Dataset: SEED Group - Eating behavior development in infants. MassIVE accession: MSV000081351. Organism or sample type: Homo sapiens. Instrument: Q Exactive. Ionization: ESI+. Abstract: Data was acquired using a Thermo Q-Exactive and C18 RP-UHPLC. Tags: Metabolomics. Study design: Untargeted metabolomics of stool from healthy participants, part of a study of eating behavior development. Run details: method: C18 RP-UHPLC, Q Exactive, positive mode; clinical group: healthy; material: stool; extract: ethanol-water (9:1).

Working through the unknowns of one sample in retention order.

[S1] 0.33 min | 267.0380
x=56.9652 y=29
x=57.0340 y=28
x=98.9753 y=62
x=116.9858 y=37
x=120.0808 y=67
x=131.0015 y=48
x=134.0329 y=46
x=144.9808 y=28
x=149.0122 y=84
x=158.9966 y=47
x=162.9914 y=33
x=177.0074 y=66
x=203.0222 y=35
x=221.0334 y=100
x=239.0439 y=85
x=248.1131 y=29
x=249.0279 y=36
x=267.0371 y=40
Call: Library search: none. Tentative formulas, best first: C7H17KO6P+ 0.31. Neutral losses: H2O to 249.0279, CO to 239.0439, CH2O2 to 221.0334, CH2O2 + H2O to 203.0222. Fragments with one fitting formula: 57.0340 C3H5O+.

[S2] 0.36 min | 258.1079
x=56.9652 y=4
x=83.0492 y=7 <C5H7O+ (loss of C5H9N3O4)>
x=100.9910 y=4
x=112.0505 y=47 <C4H6N3O+ (loss of C6H10O4)>
x=112.0757 y=6 <C6H10NO+ (loss of C4H6N2O4)>
x=114.0662 y=100 <C4H8N3O+ (loss of C6H8O4)>
x=116.0705 y=4
x=126.0661 y=7 <C5H8N3O+ (loss of C5H8O4)>
x=240.0981 y=16 <C10H14N3O4+ (loss of H2O)>
x=258.1092 y=11 <C10H16N3O5+ precursor>
Call: Tentatively CC1(O)C(O)C(CO)OC1n1ccc(=O)nc1N or a related isomer (C10H15N3O5, [M+H]+).

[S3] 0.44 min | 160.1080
x=56.9652 y=14
x=57.0340 y=8 <C3H5O+ (loss of C3H9N3O)>
x=72.0810 y=7 <C4H10N+ (loss of C2H4N2O2)>
x=84.9598 y=38
x=86.0601 y=7 <C4H8NO+ (loss of C2H6N2O)>
x=86.0965 y=8 <C5H12N+ (loss of CH2N2O2)>
x=90.0550 y=10 <C3H8NO2+ (loss of C3H6N2)>
x=98.0600 y=10 <C5H8NO+ (loss of CH6N2O)>
x=100.0756 y=21 <C5H10NO+ (loss of CH4N2O)>
x=101.0597 y=8 <C5H9O2+ (loss of CH5N3)>
x=102.9702 y=7
x=115.0866 y=7 <C5H11N2O+ (loss of CH3NO)>
x=116.0706 y=10 <C5H10NO2+ (loss of CH4N2)>
x=118.0862 y=100 <C5H12NO2+ (loss of CH2N2)>
x=132.0767 y=16 <C4H10N3O2+ (loss of C2H4)>
x=133.0171 y=8
x=138.0186 y=26
x=160.1081 y=59 <C6H14N3O2+ precursor>
Call: Tentative composition C6H14N3O2+.

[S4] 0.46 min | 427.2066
x=57.0340 y=5 <C3H5O+>
x=74.0239 y=5 <C2H4NO2+>
x=74.0603 y=3
x=82.0652 y=11 <C5H8N+>
x=83.0492 y=4 <C5H7O+>
x=100.0756 y=10 <C5H10NO+>
x=101.0597 y=7 <C5H9O2+>
x=118.0862 y=9 <C5H12NO2+>
x=120.0808 y=30 <C8H10N+>
x=128.0705 y=18 <C6H10NO2+>
x=132.1019 y=5 <C6H14NO2+>
x=146.0812 y=100 <C6H12NO3+>
x=166.0863 y=23 <C9H12NO2+>
x=219.1341 y=7 <C9H19N2O4+>
x=233.1495 y=7 <C10H21N2O4+ (loss of C10H10O4)>
x=244.1178 y=42 <C11H18NO5+ (loss of C9H13NO3)>
x=262.1282 y=25 <C11H20NO6+ (loss of C9H11NO2)>
Call: Tentative composition C20H31N2O8+. Class: Carboxylic acids and derivatives.

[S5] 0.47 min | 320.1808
x=60.0448 y=7 <C2H6NO+>
x=70.0654 y=3
x=72.0810 y=6 <C4H10N+>
x=74.0602 y=7 <C3H8NO+>
x=86.0965 y=44 <C5H12N+>
x=87.0553 y=10 <C3H7N2O+>
x=101.0709 y=4
x=120.0655 y=7 <C4H10NO3+>
x=128.1069 y=7 <C7H14NO+ (loss of C6H12N2O5)>
x=130.0862 y=6 <C6H12NO2+ (loss of C7H14N2O4)>
x=173.1285 y=100 <C8H17N2O2+ (loss of C5H9NO4)>
x=174.1320 y=4
x=175.1076 y=4
x=187.1440 y=20 <C9H19N2O2+ (loss of C4H7NO4)>
x=201.1232 y=16 <C9H17N2O3+ (loss of C4H9NO3)>
x=215.1391 y=7 <C10H19N2O3+ (loss of C3H7NO3)>
x=233.0695 y=4
x=302.1706 y=5 <C13H24N3O5+ (loss of H2O)>
Call: Ion C13H26N3O6+, likely [M+H]+ of C13H25N3O6; structure open. Class: Polypeptides.
Chance of each structure for C13H25N3O6 [M+H]+: Ser-Ile-Thr, CCC(C)C(NC(=O)C(N)CO)C(=O)NC(C(=O)O)C(C)O (30%); Ser-Leu-Thr, CC(C)CC(NC(=O)C(N)CO)C(=O)NC(C(=O)O)C(C)O (7%); something else (63%)

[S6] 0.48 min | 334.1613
x=60.0448 y=8 <C2H6NO+>
x=72.0810 y=7 <C4H10N+>
x=74.0602 y=13 <C3H8NO+>
x=86.0965 y=50 <C5H12N+>
x=101.0709 y=16 <C4H9N2O+>
x=136.0617 y=7
x=138.0913 y=5 <C8H12NO+ (loss of C5H12N2O6)>
x=142.1226 y=9 <C8H16NO+ (loss of C5H8N2O6)>
x=143.1177 y=8 <C7H15N2O+ (loss of C6H9NO6)>
x=173.1284 y=24 <C8H17N2O2+ (loss of C5H7NO5)>
x=187.1440 y=100 <C9H19N2O2+ (loss of C4H5NO5)>
x=189.0867 y=4 <C7H13N2O4+ (loss of C6H11NO3)>
x=192.1017 y=26 <C11H14NO2+ (loss of C2H10N2O5)>
x=201.1232 y=24 <C9H17N2O3+ (loss of C4H7NO4)>
x=215.1391 y=22 <C10H19N2O3+ (loss of C3H5NO4)>
x=230.1034 y=6
x=281.1490 y=12
x=291.1557 y=5 <C12H23N2O6+ (loss of HNCO)>
Call: Ion C13H24N3O7+, likely [M+H]+ of C13H23N3O7; structure open. This scan alone may not settle the call.
Chance of each structure for C13H23N3O7 [M+H]+: Ser-Glu-Val, CC(C)C(NC(=O)C(CCC(=O)O)NC(=O)C(N)CO)C(=O)O (17%); Asp-Thr-Val, CC(C)C(NC(=O)C(NC(=O)C(N)CC(=O)O)C(C)O)C(=O)O (3%); something else (80%)

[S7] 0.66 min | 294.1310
x=56.9652 y=29
x=57.0339 y=22 <C3H5O+>
x=83.0604 y=24
x=84.0444 y=24 <C4H6NO+>
x=84.0808 y=64 <C5H10N+>
x=86.0964 y=95 <C5H12N+>
x=120.0807 y=100 <C8H10N+ (loss of C5H11NaO5)>
x=129.1021 y=36
x=132.0806 y=25 <C9H10N+ (loss of C4H11NaO5)>
x=145.0734 y=28
x=151.0613 y=24
x=166.0861 y=41 <C9H12NO2+ (loss of C4H9NaO3)>
x=201.0068 y=37
x=219.0174 y=29
x=231.1127 y=23
x=248.1279 y=70
x=276.1223 y=71
x=294.1325 y=28 <C13H21NNaO5+ precursor>
Call: Tentative composition C13H21NNaO5+. This ion alone may not settle the call.

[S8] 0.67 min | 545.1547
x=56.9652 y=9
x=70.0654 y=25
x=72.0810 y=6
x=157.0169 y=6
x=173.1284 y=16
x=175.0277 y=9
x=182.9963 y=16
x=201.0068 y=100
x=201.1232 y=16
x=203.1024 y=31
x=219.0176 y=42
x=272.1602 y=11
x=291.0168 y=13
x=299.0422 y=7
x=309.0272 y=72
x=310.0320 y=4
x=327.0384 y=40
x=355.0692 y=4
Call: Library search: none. Formula: undetermined. Fragments with one fitting formula: 173.1284 C8H17N2O2+, 72.0810 C4H10N+, 70.0654 C4H8N+.

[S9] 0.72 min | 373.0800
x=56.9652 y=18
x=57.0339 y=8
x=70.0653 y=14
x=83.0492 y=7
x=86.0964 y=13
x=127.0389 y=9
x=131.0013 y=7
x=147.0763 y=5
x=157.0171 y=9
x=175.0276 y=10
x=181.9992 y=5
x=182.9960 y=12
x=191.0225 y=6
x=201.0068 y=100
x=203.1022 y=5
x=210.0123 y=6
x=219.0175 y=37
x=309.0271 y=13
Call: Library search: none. Formula: undetermined. Fragments with one fitting formula: 127.0389 C6H7O3+, 86.0964 C5H12N+, 83.0492 C5H7O+, 70.0653 C4H8N+, 57.0339 C3H5O+.

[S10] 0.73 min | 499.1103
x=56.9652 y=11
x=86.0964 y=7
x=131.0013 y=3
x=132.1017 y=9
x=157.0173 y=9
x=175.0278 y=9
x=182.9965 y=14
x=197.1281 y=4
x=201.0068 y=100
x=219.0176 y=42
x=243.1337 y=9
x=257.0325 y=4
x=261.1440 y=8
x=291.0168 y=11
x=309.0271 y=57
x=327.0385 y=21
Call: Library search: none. Formula: undetermined. Fragments with one fitting formula: 132.1017 C6H14NO2+, 86.0964 C5H12N+.

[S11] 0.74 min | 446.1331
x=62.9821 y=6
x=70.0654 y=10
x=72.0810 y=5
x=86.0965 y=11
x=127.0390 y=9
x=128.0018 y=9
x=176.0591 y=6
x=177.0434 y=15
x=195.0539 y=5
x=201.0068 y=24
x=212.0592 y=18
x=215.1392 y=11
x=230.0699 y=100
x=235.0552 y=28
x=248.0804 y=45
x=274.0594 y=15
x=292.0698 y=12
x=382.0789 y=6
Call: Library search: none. Formula: undetermined. Fragments with one fitting formula: 127.0390 C6H7O3+, 86.0965 C5H12N+, 70.0654 C4H8N+.

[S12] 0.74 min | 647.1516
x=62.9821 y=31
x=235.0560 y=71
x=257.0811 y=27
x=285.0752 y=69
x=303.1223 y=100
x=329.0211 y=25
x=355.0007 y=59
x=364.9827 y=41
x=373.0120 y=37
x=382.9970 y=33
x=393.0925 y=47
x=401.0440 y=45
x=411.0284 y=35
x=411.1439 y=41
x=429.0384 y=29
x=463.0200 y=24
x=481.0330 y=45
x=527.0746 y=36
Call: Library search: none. Formula: undetermined.

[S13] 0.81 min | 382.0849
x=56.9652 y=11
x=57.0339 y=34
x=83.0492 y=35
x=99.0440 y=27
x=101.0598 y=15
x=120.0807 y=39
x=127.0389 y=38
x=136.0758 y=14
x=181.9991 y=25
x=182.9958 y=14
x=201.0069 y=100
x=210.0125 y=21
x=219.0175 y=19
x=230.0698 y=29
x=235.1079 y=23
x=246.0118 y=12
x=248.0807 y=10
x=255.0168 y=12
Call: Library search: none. Formula: undetermined. Fragments with one fitting formula: 136.0758 C8H10NO+, 127.0389 C6H7O3+, 120.0807 C8H10N+, 101.0598 C5H9O2+, 99.0440 C5H7O2+, 83.0492 C5H7O+, 57.0339 C3H5O+.

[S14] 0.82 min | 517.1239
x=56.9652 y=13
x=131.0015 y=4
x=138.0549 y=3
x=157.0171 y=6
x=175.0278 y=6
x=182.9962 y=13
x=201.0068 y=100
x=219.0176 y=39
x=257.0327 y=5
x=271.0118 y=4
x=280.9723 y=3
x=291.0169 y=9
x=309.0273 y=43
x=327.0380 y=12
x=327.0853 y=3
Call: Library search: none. Tentative formulas, best first: C22H26N2NaO9S+ 0.16.

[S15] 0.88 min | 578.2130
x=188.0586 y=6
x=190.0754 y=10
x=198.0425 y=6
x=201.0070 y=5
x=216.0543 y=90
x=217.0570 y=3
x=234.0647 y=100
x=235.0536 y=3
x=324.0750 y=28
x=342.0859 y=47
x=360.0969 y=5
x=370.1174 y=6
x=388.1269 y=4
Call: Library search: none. Tentative formulas, best first: C25H37N3NaO9S+ 0.10.
